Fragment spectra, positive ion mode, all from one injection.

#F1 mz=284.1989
118.0643 1
130.0645 2
132.0434 1
144.0441 1
144.0801 5 C10H10N+
145.0856 1
146.0590 1
158.0592 3 C10H8NO+
159.0672 4
160.0750 1
162.0541 1
172.0751 4 C11H10NO+
173.0827 49 C11H11NO+•
174.0539 1
174.0869 7
175.0617 2
184.0750 11 C12H10NO+
185.0803 2
186.0905 7 C12H12NO+ loss of C7H14
187.0971 2
198.0906 8 C13H12NO+ loss of C6H14
199.0969 2
200.1065 3 C13H14NO+ loss of C6H12
212.1065 3 C14H14NO+ loss of C5H12
213.1131 1
214.1220 1
226.1218 1
284.2002 100 precursor
-> [M+H]+ of C19H25NO; best candidate, uncertain: 3-methyl-2-[(E)-non-2-enyl]-1H-quinolin-4-one, CCCCCCC=CCc1[nH]c2ccccc2c(=O)c1C. Likely class: Quinolines and derivatives. Confidence 0.62. Observed at 11.8 min.
Candidates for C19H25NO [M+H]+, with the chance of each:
  3-methyl-2-[(E)-non-2-enyl]-1H-quinolin-4-one, CCCCCCC=CCc1[nH]c2ccccc2c(=O)c1C, p=62%
  2-methyl-3-[(Z)-non-2-enyl]-1H-quinolin-4-one, CCCCCCC=CCc1c(C)[nH]c2ccccc2c1=O, p=6%
  none of these, p=32%

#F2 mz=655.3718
286.1796 97 C18H24NO2+
287.1831 18
288.1866 1
328.1903 100 C20H26NO3+
329.1935 21
330.1961 2
-> Tentative composition C40H51N2O6+. This ion alone may not settle the call. Confidence 0.58. Observed at 11.8 min.

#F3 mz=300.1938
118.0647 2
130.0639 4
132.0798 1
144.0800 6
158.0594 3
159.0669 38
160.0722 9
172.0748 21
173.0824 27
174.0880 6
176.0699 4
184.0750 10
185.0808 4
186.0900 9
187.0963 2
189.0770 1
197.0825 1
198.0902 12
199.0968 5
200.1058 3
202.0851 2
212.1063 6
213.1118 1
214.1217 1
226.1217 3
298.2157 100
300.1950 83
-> Likely formula C19H25NO2 ([M+H]+, ion C19H26NO2+). Observed at 11.8 min.

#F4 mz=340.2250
127.1112 8 C8H15O+
167.1423 7 C11H19O+
197.0430 5
200.0701 42 C12H10NO2+
201.0726 5
229.1089 10 C14H15NO2+•
240.1001 4 C15H14NO2+
298.1790 7 C19H24NO2+ loss of C3H6
323.1486 7
340.2266 100 precursor
-> Likely formula C22H29NO2 ([M+H]+, ion C22H30NO2+). Confidence 0.75. Observed at 11.8 min.

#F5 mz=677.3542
181.0480 5 C9H9O4+
206.0568 9 C12H9NNaO+
207.0639 12 C11H11O4+
220.0724 5 C13H11NNaO+
221.0792 5 C12H13O4+
234.0900 10 C16H12NO+
239.0549 20 C12H10NNaO3+•
262.1193 9 C16H17NNaO+
291.1564 7
350.1713 100 C20H25NNaO3+
351.1758 17
351.2145 13 C20H31O5+
393.1867 10
-> Tentative composition C40H50N2NaO6+. This ion alone may not settle the call. Confidence 0.80. Observed at 11.8 min.

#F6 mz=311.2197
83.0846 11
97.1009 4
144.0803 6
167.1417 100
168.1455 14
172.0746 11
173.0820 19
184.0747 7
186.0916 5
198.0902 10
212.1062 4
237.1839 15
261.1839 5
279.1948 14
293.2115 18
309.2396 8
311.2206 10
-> Mass differences fit CH4O to 279.1948. Tentative formulas, best first: C18H31O4+ (45% of fragment height). Assuming C18H31O4+: assigned ions: 279.1948 C17H27O3+, 261.1839 C17H25O2+, 237.1839 C15H25O2+, 167.1417 C11H19O+, 97.1009 C7H13+, 83.0846 C6H11+. Observed at 11.8 min.

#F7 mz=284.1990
118.0647 1
130.0642 1
144.0798 6 C10H10N+
145.0858 2
158.0591 1
159.0661 1
172.0748 3 C11H10NO+
173.0824 50 C11H11NO+•
174.0868 8
175.0897 1
184.0748 13 C12H10NO+
185.0788 2
186.0902 8 C12H12NO+ loss of C7H14
187.0970 3
198.0904 8 C13H12NO+ loss of C6H14
199.0973 3
200.1056 3 C13H14NO+ loss of C6H12
212.1063 3 C14H14NO+ loss of C5H12
213.1133 1
214.1219 1
284.1997 100 precursor
-> [M+H]+ of C19H25NO; best candidate, uncertain: 3-methyl-2-[(E)-non-2-enyl]-1H-quinolin-4-one, CCCCCCC=CCc1[nH]c2ccccc2c(=O)c1C. Likely class: Quinolines and derivatives. Confidence 0.62. Observed at 11.9 min.
Candidates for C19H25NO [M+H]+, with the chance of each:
  3-methyl-2-[(E)-non-2-enyl]-1H-quinolin-4-one, CCCCCCC=CCc1[nH]c2ccccc2c(=O)c1C, p=62%
  2-methyl-3-[(Z)-non-2-enyl]-1H-quinolin-4-one, CCCCCCC=CCc1c(C)[nH]c2ccccc2c1=O, p=6%
  none of these, p=32%

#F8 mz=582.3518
70.0642 7 C4H8N+
113.0591 4 C6H9O2+
125.0583 35 C7H9O2+
221.1527 4
223.1684 51 C14H23O2+
224.1737 5
284.1995 93 C19H26NO+
285.2025 21
286.2144 9 C19H28NO+
298.2152 100 C20H28NO+
299.2187 25
320.2205 30 C19H30NO3+
467.2895 18 C28H39N2O4+
468.2942 5
582.3505 9 precursor
-> Tentative composition C33H48N3O6+. This scan alone may not settle the call. Confidence 0.58. Observed at 11.9 min.

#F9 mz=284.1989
105.0324 1
118.0640 1
130.0639 2
144.0799 6 C10H10N+
145.0859 2
158.0590 1
172.0744 3 C11H10NO+
173.0824 54 C11H11NO+•
174.0868 8
184.0744 11 C12H10NO+
185.0792 2
186.0901 7 C12H12NO+ loss of C7H14
187.0965 3
198.0904 7 C13H12NO+ loss of C6H14
199.0966 3
200.1059 3 C13H14NO+ loss of C6H12
212.1058 2 C14H14NO+ loss of C5H12
213.1123 1
214.1217 1
284.1998 100 precursor
-> [M+H]+ of C19H25NO; best candidate, uncertain: 3-methyl-2-[(E)-non-2-enyl]-1H-quinolin-4-one, CCCCCCC=CCc1[nH]c2ccccc2c(=O)c1C. Likely class: Quinolines and derivatives. Confidence 0.62. Observed at 11.9 min.
Candidates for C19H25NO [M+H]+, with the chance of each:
  3-methyl-2-[(E)-non-2-enyl]-1H-quinolin-4-one, CCCCCCC=CCc1[nH]c2ccccc2c(=O)c1C, p=62%
  2-methyl-3-[(Z)-non-2-enyl]-1H-quinolin-4-one, CCCCCCC=CCc1c(C)[nH]c2ccccc2c1=O, p=6%
  none of these, p=32%

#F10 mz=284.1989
118.0643 1
130.0644 1
144.0800 6 C10H10N+
145.0858 2
158.0586 1
172.0749 3 C11H10NO+
173.0826 54 C11H11NO+•
174.0869 8
184.0749 10 C12H10NO+
185.0795 1
186.0905 8 C12H12NO+ loss of C7H14
187.0970 3
198.0905 7 C13H12NO+ loss of C6H14
199.0961 3
200.1058 3 C13H14NO+ loss of C6H12
212.1060 2 C14H14NO+ loss of C5H12
213.1124 1
214.1212 1
284.2000 100 precursor
-> [M+H]+ of C19H25NO; best candidate, uncertain: 3-methyl-2-[(E)-non-2-enyl]-1H-quinolin-4-one, CCCCCCC=CCc1[nH]c2ccccc2c(=O)c1C. Likely class: Quinolines and derivatives. Confidence 0.62. Observed at 11.9 min.
Candidates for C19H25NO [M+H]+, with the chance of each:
  3-methyl-2-[(E)-non-2-enyl]-1H-quinolin-4-one, CCCCCCC=CCc1[nH]c2ccccc2c(=O)c1C, p=62%
  2-methyl-3-[(Z)-non-2-enyl]-1H-quinolin-4-one, CCCCCCC=CCc1c(C)[nH]c2ccccc2c1=O, p=6%
  none of these, p=32%

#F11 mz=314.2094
130.0637 5 C9H8N+
144.0808 5 C10H10N+
146.0589 22 C9H8NO+
160.0740 3 C10H10NO+
172.0743 9 C11H10NO+
173.0824 11 C11H11NO+•
174.0888 4
175.0627 12 C10H9NO2+•
176.0692 6 C10H10NO2+
184.0751 5 C12H10NO+
186.0899 4 C12H12NO+
192.0643 59
198.0906 7 C13H12NO+
212.1061 5 C14H14NO+
314.2102 100 precursor
-> Tentative composition C20H28NO2+. Confidence 0.66. Observed at 11.9 min.
Candidates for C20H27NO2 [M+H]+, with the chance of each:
  1-hydroxy-2-[(Z)-undec-4-enyl]quinolin-4-one, CCCCCCC=CCCCc1cc(=O)c2ccccc2n1O, p=40%
  1-methoxy-3-methyl-2-[(E)-non-2-enyl]quinolin-4-one, CCCCCCC=CCc1c(C)c(=O)c2ccccc2n1OC, p=13%
  none of these, p=47%

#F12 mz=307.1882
141.0534 6 C7H9O3+
167.0326 93 C8H7O4+
167.1419 6 C11H19O+
168.0363 6
181.0850 5 C10H13O3+
185.0432 40
251.1632 7 C15H23O3+ loss of C3H4O
279.1946 14 C17H27O3+ loss of CO
289.1791 9 C18H25O3+ loss of H2O
307.1888 100 precursor
-> Tentative composition C18H27O4+. Confidence 0.60. Observed at 12.0 min.
Candidates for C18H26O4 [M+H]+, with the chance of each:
  Iso-malleicyprol, CCCCCCCC=C(C)C(=O)c1cc(C2(O)CC2)oc1O, p=12%
  1-(2-hydroxy-5-propanoylfuran-3-yl)-2-methyldec-2-en-1-one, CCCCCCCC=C(C)C(=O)c1cc(C(=O)CC)oc1O, p=12%
  none of these, p=76%

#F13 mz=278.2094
73.0276 5 C3H5O2+
80.0488 3 C5H6N+
94.0638 5 C6H8N+
120.0433 8 C7H6NO+
120.0795 4 C8H10N+
132.0792 4 C9H10N+
134.0587 3 C8H8NO+
134.0966 4 C9H12N+
147.1034 3 C10H13N+•
206.1898 19 C14H24N+ loss of C3H4O2
232.1699 24
232.2049 5 C16H26N+ loss of CH2O2
233.1715 4
278.2104 100 precursor
-> Likely formula C17H27NO2 ([M+H]+, ion C17H28NO2+). Likely class: Organooxygen compounds. Confidence 0.98. Observed at 12.0 min.

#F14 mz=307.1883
83.0842 3
85.0277 2
95.0843 3
107.0855 2
109.0643 3
109.1007 2
111.0066 3
113.0592 3
121.0275 2
125.0588 4
139.0376 3
141.0539 8 C7H9O3+
151.0751 3
153.0536 2
167.0330 100 C8H7O4+
167.1418 4 C11H19O+
168.0366 7
181.0854 5 C10H13O3+
185.0437 45
186.0481 4
191.1066 2
197.0802 3
209.0797 3
251.1644 8
261.1848 5
279.1952 11 C17H27O3+ loss of CO
289.1789 7 C18H25O3+ loss of H2O
307.1899 82 precursor
-> Likely formula C18H26O4 ([M+H]+, ion C18H27O4+). Confidence 0.81. Observed at 12.0 min.
Candidates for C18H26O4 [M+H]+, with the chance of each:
  1-(2-hydroxy-5-propanoylfuran-3-yl)-2-methyldec-2-en-1-one, CCCCCCCC=C(C)C(=O)c1cc(C(=O)CC)oc1O, p=20%
  Iso-malleicyprol, CCCCCCCC=C(C)C(=O)c1cc(C2(O)CC2)oc1O, p=17%
  none of these, p=63%

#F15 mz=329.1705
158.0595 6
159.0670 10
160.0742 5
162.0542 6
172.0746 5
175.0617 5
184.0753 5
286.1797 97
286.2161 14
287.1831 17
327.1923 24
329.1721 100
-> Ion formula C18H26NaO4+; adduct and structure open. This ion alone may not settle the call. Some main peaks are unassigned, so the spectrum may be mixed. Observed at 12.1 min.

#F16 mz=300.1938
69.0690 2
83.0848 5 C6H11+
105.0327 9 C7H5O+
118.0641 2
130.0644 5 C9H8N+
144.0797 8 C10H10N+
145.0860 2
158.0599 4 C10H8NO+
160.0748 3
171.0793 3
172.0751 9 C11H10NO+
173.0826 45 C11H11NO+•
174.0868 11
176.0697 50 C10H10NO2+
177.0729 5
179.1418 2
184.0749 9 C12H10NO+
185.0791 2
186.0903 10 C12H12NO+
187.0977 9
198.0903 11 C13H12NO+
199.0960 4
200.1055 4 C13H14NO+
212.1065 6 C14H14NO+ loss of C5H12O
213.1098 2
226.1222 2
298.2159 93
300.1950 100 precursor
-> Likely formula C19H25NO2 ([M+H]+, ion C19H26NO2+). Confidence 0.98. Observed at 12.1 min.
Candidates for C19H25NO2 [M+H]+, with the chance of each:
  1-hydroxy-3-methyl-2-[(E)-non-2-enyl]quinolin-4-one, CCCCCCC=CCc1c(C)c(=O)c2ccccc2n1O, p=48%
  none of these, p=52%

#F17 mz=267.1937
83.0850 11 C6H11+
85.0274 5 C4H5O2+
97.1003 7 C7H13+
167.1423 100 C11H19O+
168.1457 16
267.1941 17 precursor
-> Likely formula C16H26O3 ([M+H]+, ion C16H27O3+). Confidence 0.72. Observed at 12.1 min.

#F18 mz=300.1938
69.0687 3 C5H9+
83.0851 4 C6H11+
105.0324 7 C7H5O+
118.0648 2
130.0640 6 C9H8N+
144.0799 6 C10H10N+
145.0843 1
158.0588 5 C10H8NO+
159.0676 1
160.0745 3 C10H10NO+
171.0797 2
172.0745 8 C11H10NO+
173.0824 28 C11H11NO+•
174.0876 8
176.0694 57 C10H10NO2+
177.0732 6
184.0747 7 C12H10NO+
185.0793 1
186.0902 6 C12H12NO+
187.0975 6 C12H13NO+•
189.0778 1
198.0898 10 C13H12NO+
199.0958 3
200.1055 3 C13H14NO+
212.1056 5 C14H14NO+ loss of C5H12O
226.1224 1
298.2156 59
300.1947 100 precursor
-> Likely formula C19H25NO2 ([M+H]+, ion C19H26NO2+). Likely class: Quinolines and derivatives. Confidence 0.98. Observed at 12.1 min.
Candidates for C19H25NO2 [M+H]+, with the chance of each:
  1-hydroxy-3-methyl-2-[(E)-non-2-enyl]quinolin-4-one, CCCCCCC=CCc1c(C)c(=O)c2ccccc2n1O, p=48%
  none of these, p=52%

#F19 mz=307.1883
125.0583 5 C7H9O2+
139.0374 5 C7H7O3+
141.0536 6 C7H9O3+
167.0325 100 C8H7O4+
168.0354 7
185.0429 51
197.0802 6 C10H13O4+
251.1626 12 C15H23O3+ loss of C3H4O
279.1940 10 C17H27O3+ loss of CO
289.1800 10
305.1714 34
307.1893 87 precursor
-> Tentative composition C18H27O4+. Confidence 0.60. Observed at 12.2 min.
Candidates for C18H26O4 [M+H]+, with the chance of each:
  Iso-malleicyprol, CCCCCCCC=C(C)C(=O)c1cc(C2(O)CC2)oc1O, p=11%
  1-(2-hydroxy-5-propanoylfuran-3-yl)-2-methyldec-2-en-1-one, CCCCCCCC=C(C)C(=O)c1cc(C(=O)CC)oc1O, p=11%
  none of these, p=78%

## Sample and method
Source: Burkholderia
Mass spectrometer: impact
Time: 48 h
Strain: Burkholderia thailandensis E264
Extract: ethyl acetate
Medium: LB
Project: Burkholderia trimethoprim LB
